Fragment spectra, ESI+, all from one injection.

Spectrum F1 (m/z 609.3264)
180.102 (100) <C10H14NO2+>
303.170 (93) <C17H23N2O3+>
609.327 (45) <C33H45N4O7+ precursor>
204.087 (31) <C8H14NO5+>
304.171 (24)
607.312 (13)
124.077 (13)
181.105 (13)
411.227 (11) <C24H31N2O4+>
484.241 (11) <C26H34N3O6+>
563.208 (9)
126.055 (8) <C6H8NO2+>
482.229 (8)
164.069 (8) <C9H10NO2+>
Annotation: Best ion formula, uncertain: C33H45N4O7+. Class: Tetrapyrroles and derivatives. Retention time: 285 s.

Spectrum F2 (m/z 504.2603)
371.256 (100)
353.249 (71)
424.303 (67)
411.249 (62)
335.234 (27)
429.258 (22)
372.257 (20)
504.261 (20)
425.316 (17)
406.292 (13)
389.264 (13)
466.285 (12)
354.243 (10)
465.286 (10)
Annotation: Best ion formula, uncertain: C24H42NO8S+. A better scan would help confirm this. Retention time: 287 s.

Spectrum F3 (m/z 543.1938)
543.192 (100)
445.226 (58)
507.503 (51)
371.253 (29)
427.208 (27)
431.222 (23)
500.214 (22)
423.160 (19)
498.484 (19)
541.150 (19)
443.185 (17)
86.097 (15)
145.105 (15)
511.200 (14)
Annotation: Low-mass fragments fit 86.097 C5H12N+. Often a marker: 86.097 (leucine or isoleucine immonium); isomers are possible. No confident formula. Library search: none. Retention time: 288 s.

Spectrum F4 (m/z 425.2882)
353.246 (100) <C24H33O2+>
371.260 (59) <C24H35O3+>
389.271 (38) <C24H37O4+>
159.115 (29)
354.252 (28)
173.129 (22)
335.233 (21) <C24H31O+>
145.101 (18) <C11H13+>
372.258 (18)
191.138 (16)
95.086 (15) <C7H11+>
369.245 (15)
185.134 (15)
355.277 (14)
Annotation: Ion C24H41O6+, likely [M+H]+ of C24H40O6; structure open. Class: Steroids and steroid derivatives. Retention time: 290 s.

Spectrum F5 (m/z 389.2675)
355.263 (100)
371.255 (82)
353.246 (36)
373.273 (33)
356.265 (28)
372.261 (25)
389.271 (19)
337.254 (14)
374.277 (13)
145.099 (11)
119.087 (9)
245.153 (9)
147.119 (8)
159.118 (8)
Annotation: Ion formula C24H37O4+; adduct and structure open. Retention time: 291 s.

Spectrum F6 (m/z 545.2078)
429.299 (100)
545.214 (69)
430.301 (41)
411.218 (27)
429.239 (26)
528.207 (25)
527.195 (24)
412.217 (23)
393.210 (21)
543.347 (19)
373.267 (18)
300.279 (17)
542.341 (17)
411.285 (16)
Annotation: Mass differences fit H2O to 527.195. No confident formula. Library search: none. Retention time: 299 s.

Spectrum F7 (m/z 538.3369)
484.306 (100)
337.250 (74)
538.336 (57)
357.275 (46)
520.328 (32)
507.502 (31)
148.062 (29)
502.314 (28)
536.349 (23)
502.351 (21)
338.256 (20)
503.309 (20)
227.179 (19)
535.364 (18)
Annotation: Tentatively Glu-CA, CC(CCC(=O)NC(CCC(=O)O)C(=O)O)C1CCC2C3C(O)CC4CC(O)CCC4(C)C3CC(O)C12C or a related isomer (C29H47NO8, [M+H]+). Retention time: 307 s.

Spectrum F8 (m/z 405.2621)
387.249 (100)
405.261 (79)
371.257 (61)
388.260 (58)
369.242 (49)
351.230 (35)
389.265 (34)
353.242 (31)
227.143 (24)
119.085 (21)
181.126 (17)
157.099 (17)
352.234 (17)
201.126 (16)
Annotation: Ion C24H37O5+, likely [M+H]+ of C24H36O5; structure open. Retention time: 307 s.

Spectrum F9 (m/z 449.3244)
431.315 (100) <C27H43O4+>
447.267 (94)
413.304 (88) <C27H41O3+>
432.314 (23)
414.303 (19)
395.298 (16)
159.117 (14) <C12H15+>
436.774 (13)
287.197 (11) <C19H27O2+>
299.200 (11)
133.104 (11)
137.063 (11)
157.100 (10) <C12H13+>
254.220 (10)
Annotation: Ion C27H45O5+, likely [M+H]+ of C27H44O5; structure open. Retention time: 309 s.

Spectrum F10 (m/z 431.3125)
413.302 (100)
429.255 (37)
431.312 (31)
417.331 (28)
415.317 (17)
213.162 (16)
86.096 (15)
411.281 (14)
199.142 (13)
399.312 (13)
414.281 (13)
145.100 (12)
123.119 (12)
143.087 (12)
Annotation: Mass differences fit H2O to 413.302. Low-mass fragments fit 86.096 C5H12N+. No confident formula. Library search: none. Retention time: 309 s.

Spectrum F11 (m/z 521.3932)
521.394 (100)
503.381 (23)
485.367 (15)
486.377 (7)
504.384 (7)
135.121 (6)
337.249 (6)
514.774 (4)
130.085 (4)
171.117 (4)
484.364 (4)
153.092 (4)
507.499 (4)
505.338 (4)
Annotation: Best ion formula, uncertain: C30H53N2O5+. Retention time: 310 s.

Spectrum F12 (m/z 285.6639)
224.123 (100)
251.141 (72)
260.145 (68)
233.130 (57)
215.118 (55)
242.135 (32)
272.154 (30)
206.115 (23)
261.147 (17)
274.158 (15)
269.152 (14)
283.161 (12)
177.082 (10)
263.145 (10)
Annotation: No confident formula. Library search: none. Retention time: 312 s.

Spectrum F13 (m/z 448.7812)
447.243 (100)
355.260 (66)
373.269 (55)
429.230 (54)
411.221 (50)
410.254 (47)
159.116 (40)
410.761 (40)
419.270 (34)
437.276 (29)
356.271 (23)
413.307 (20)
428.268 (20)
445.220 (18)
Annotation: No confident formula. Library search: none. Retention time: 314 s.

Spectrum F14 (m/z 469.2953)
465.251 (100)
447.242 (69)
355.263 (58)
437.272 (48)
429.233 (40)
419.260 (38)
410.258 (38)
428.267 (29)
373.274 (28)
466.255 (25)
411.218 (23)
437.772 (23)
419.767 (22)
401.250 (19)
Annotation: No confident formula. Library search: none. Retention time: 316 s.

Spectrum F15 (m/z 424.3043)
353.246 (100) <C24H33O2+>
389.267 (75) <C24H37O4+>
371.257 (48) <C24H35O3+>
335.237 (41) <C24H31O+>
354.249 (26)
245.155 (19)
424.304 (19) <C24H42NO5+ precursor>
390.269 (15)
271.165 (13)
355.264 (13)
317.226 (11)
227.141 (10) <C16H19O+>
235.149 (9)
211.147 (8) <C16H19+>
Annotation: [M+NH4]+ of C24H38O5; best candidate, uncertain: 7-Ketodeoxycholic acid, CC(CCC(=O)O)C1CCC2C3C(=O)CC4CC(O)CCC4(C)C3CC(O)C12C. Class: Steroids and steroid derivatives. Retention time: 320 s.
Chance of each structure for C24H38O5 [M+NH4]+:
  7-Ketodeoxycholic acid, CC(CCC(=O)O)C1CCC2C3C(=O)CC4CC(O)CCC4(C)C3CC(O)C12C 0.64
  other 0.36

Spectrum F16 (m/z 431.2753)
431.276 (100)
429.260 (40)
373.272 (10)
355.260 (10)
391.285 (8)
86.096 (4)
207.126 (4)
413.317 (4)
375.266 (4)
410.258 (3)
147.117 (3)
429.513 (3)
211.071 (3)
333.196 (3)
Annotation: Best ion formula, uncertain: C24H40NaO5+. Retention time: 328 s.

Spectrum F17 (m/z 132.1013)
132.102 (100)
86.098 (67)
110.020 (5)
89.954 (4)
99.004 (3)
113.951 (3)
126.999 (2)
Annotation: Ion formula C6H14NO2+; adduct and structure open. Retention time: 331 s.

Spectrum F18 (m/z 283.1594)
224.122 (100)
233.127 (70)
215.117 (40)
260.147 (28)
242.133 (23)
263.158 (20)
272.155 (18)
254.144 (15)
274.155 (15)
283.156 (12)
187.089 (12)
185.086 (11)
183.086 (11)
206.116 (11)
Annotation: Best ion formula, uncertain: C12H24N2NaO4+. A better scan would help confirm this. Much of the strong signal is not assigned to this ion. Retention time: 331 s.

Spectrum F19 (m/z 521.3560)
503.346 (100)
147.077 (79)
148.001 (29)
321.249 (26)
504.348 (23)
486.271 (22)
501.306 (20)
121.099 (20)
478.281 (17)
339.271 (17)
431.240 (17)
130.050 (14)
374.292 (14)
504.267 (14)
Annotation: Best ion formula, uncertain: C29H49N2O6+. Retention time: 333 s.

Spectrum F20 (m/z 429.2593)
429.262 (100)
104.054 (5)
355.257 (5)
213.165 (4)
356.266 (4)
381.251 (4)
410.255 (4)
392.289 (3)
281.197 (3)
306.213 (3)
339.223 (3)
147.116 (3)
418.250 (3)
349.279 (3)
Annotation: Best ion formula, uncertain: C24H38NaO5+. A better scan would help confirm this. Retention time: 334 s.

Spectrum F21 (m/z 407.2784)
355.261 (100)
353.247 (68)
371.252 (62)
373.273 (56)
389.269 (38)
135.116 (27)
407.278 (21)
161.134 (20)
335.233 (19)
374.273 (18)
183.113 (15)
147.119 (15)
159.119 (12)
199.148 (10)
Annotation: Ion formula C24H39O5+; adduct and structure open. Retention time: 343 s.

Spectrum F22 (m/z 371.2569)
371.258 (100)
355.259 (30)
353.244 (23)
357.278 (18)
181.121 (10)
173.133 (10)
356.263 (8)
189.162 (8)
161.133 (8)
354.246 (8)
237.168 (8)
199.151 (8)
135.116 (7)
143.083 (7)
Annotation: Ion formula C24H35O3+; adduct and structure open. May be an in-source fragment. Retention time: 343 s.

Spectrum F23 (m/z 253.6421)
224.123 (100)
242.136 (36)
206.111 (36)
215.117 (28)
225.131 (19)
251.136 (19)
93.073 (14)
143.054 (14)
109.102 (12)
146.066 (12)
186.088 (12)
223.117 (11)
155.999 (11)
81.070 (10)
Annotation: No confident formula. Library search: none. Retention time: 346 s.

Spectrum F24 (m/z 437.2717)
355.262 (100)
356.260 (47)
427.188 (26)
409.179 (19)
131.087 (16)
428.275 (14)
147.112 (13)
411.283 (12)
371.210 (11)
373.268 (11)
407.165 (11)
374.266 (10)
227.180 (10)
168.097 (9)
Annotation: Best ion formula, uncertain: C25H41O4S+. Much of the strong signal is not assigned to this ion. Retention time: 352 s.

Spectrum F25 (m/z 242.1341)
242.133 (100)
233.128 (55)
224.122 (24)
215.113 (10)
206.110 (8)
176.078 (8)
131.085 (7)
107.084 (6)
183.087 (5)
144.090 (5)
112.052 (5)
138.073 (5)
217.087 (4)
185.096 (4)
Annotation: No confident formula. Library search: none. Retention time: 355 s.

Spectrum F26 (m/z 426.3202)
355.262 (100) <C24H35O2+>
373.272 (62) <C24H37O3+>
356.265 (35)
426.317 (27) <C24H44NO5+ precursor>
391.285 (16) <C24H39O4+>
374.274 (12)
161.136 (8)
213.168 (8)
374.217 (8)
389.263 (8)
357.272 (7)
255.210 (7)
254.193 (6)
337.254 (6) <C24H33O+>
Annotation: Ion C24H44NO5+, likely [M+NH4]+ of C24H40O5; structure open. Class: Steroids and steroid derivatives. Retention time: 359 s.

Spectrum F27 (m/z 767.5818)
357.277 (100) <C24H37O2+>
358.281 (25)
375.287 (13) <C24H39O3+>
339.267 (4) <C24H35O+>
195.137 (3)
247.168 (3)
376.289 (3)
275.201 (3)
135.116 (3)
215.180 (3)
201.165 (3)
359.284 (3)
161.131 (3)
181.120 (2)
Annotation: Tentatively CC(CCC(=O)OC1CCC2(C)C(CCC3C2CC(O)C2(C)C(C(C)CCC(=O)O)CCC32)C1)C1CCC2C3CCC4CC(O)CCC4(C)C3CC(O)C12C or a related isomer (C48H78O7, [M+H]+). Class: Steroids and steroid derivatives. Retention time: 360 s.
Chance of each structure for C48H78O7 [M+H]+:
  CC(CCC(=O)OC1CCC2(C)C(C1)CC(O)C1C2CCC2(C)C(C(C)CCC(=O)O)CCC12)C1CCC2C3C(O)CC4CC(O)CCC4(C)C3CCC12C 0.12
  CC(CCC(=O)OC1CCC2(C)C(CCC3C2CC(O)C2(C)C(C(C)CCC(=O)O)CCC32)C1)C1CCC2C3CCC4CC(O)CCC4(C)C3CC(O)C12C 0.08
  CC(CCC(=O)O)C1CCC2C3C(O)CC4CC(OC(=O)CCC(C)C5CCC6C7CCC8CC(O)CCC8(C)C7CC(O)C56C)CCC4(C)C3CCC12C 0.03
  CC(CCC(=O)OC1CCC2(C)C(C1)CC(O)C1C2CCC2(C)C(C(C)CCC(=O)O)CCC12)C1CCC2C3CC(O)C4CC(O)CCC4(C)C3CCC12C 0.03
  CC(CCC(=O)OC1CC2CC(O)CCC2(C)C2CCC3(C)C(C(C)CCC(=O)O)CCC3C12)C1CCC2C3C(O)CC4CC(O)CCC4(C)C3CCC12C 0.03
  other 0.71

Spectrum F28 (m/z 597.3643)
180.101 (100) <C10H14NO2+>
305.185 (33) <C17H25N2O3+>
597.363 (23) <C33H49N4O6+ precursor>
303.168 (18)
181.104 (11)
595.345 (8)
306.186 (6)
304.173 (4)
470.264 (2)
471.271 (2)
121.091 (2)
124.074 (1)
345.178 (1)
126.091 (1)
Annotation: [M+H]+ of C33H48N4O6; best candidate, uncertain: Stercobilinogen, CCC1C(=O)NC(Cc2[nH]c(Cc3[nH]c(CC4NC(=O)C(C)C4CC)c(C)c3CCC(=O)O)c(CCC(=O)O)c2C)C1C. Class: Tetrapyrroles and derivatives. Retention time: 364 s.
Chance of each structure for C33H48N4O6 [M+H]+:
  Stercobilinogen, CCC1C(=O)NC(Cc2[nH]c(Cc3[nH]c(CC4NC(=O)C(C)C4CC)c(C)c3CCC(=O)O)c(CCC(=O)O)c2C)C1C 0.55
  other 0.45

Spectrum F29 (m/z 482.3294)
428.299 (100) <C27H42NOS+>
482.327 (80) <C27H48NO4S+ precursor>
446.308 (67) <C27H44NO2S+>
464.318 (61) <C27H46NO3S+>
337.252 (49)
75.027 (47) <C3H7S+>
429.311 (42)
213.155 (24)
319.243 (24)
465.322 (23)
92.052 (21) <C3H10NS+>
159.110 (21)
183.118 (21) <C14H15+>
447.309 (21)
Annotation: Tentatively CSCCNC(=O)CCC(C)C1CCC2C3C(O)CC4CC(O)CCC4(C)C3CC(O)C12C or a related isomer (C27H47NO4S, [M+H]+). Class: Steroids and steroid derivatives. A better scan would help confirm this. Retention time: 364 s.
Chance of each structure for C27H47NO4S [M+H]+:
  CSCCNC(=O)CCC(C)C1CCC2C3C(O)CC4CC(O)CCC4(C)C3CC(O)C12C 0.37
  CSCCNC(=O)CCC(C)C1CCC2C3C(O)C(O)C4CC(O)CCC4(C)C3CCC12C 0.11
  other 0.52

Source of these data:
Organism or sample type: Mus musculus
Instrument: maXis
Method: reverse phase C18, ESI positive, maXis Impact HD
Strain: C57Bl/6
Time: 6 months
Genotype: Pigr knockout
Treatment: high-fat diet
Material: feces
Health: T1d, NASH driven HCC
Antibiotics: none
Extract: ethanol-water (9:1)
Data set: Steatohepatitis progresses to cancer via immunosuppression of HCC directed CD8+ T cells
